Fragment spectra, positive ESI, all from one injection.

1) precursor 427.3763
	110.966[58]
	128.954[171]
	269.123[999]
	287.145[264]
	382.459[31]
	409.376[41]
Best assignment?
The ion is C26H51O4+. This scan alone may not settle the call. Some main peaks are unassigned, so the spectrum may be mixed. tR 5.1 min.

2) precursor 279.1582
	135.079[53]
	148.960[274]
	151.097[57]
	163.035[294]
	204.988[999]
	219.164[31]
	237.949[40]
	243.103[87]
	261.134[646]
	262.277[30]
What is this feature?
The ion is C16H23O4+. This scan alone may not settle the call. Some main peaks are unassigned, so the spectrum may be mixed. tR 5.3 min.

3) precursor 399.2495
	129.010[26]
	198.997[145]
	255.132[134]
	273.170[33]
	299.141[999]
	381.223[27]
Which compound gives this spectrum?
The ion is C18H40O7P+. This scan alone may not settle the call. Some main peaks are unassigned, so the spectrum may be mixed. tR 5.3 min.

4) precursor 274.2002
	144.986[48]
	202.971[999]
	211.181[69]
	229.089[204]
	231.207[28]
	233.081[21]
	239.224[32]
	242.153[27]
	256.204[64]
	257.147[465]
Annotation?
Tentative composition C14H28NO4+. This scan alone may not settle the call. Some main peaks are unassigned, so the spectrum may be mixed. tR 5.2 min.

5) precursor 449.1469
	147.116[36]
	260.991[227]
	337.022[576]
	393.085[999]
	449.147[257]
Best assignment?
Tentative composition C19H31O8P2+. This scan alone may not settle the call. Estimated probability 0.71. tR 5.0 min.
Structure candidates for C19H30O8P2 [M+H]+, most likely first: CC(C)(C)c1ccc(OP2(=O)OCC3(COP(=O)(O)OC3)CO2)c(C(C)(C)C)c1 (0.32); not listed (0.68)
Fragment ions: m/z 260.991 C5H11O8P2+; m/z 337.022 C11H15O8P2+; m/z 393.085 C15H23O8P2+ (C4H8 lost); m/z 449.147 precursor

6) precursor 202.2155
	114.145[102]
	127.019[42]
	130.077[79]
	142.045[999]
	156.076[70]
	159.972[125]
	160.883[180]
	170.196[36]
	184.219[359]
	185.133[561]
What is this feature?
Tentative composition C12H28NO+. Some main peaks are unassigned, so the spectrum may be mixed. tR 5.0 min.

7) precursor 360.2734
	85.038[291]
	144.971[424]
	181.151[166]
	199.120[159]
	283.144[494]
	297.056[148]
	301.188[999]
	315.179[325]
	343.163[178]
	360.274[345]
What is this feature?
Tentative composition C19H38NO5+. This scan alone may not settle the call. tR 5.3 min.

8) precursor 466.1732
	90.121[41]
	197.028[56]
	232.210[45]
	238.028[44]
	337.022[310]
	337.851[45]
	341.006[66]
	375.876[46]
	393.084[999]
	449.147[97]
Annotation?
Tentative composition C19H34NO8P2+. Another ion of the same compound would help confirm this. Estimated probability 0.60. tR 5.0 min.
Fragment ions: m/z 337.022 C11H15O8P2+; m/z 393.084 C15H23O8P2+ (C4H11N lost); m/z 449.147 C19H31O8P2+ (NH3 lost)

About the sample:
Source: Mus musculus
MS platform: LTQ Orbitrap Velos
Study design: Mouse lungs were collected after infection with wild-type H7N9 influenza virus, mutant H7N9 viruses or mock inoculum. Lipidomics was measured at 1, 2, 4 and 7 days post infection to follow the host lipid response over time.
Sample: material: lung; treatment: mock infection (PBS); method: lipidomics LC-MS/MS positive mode, LTQ Orbitrap Velos; time: 4 days
Project: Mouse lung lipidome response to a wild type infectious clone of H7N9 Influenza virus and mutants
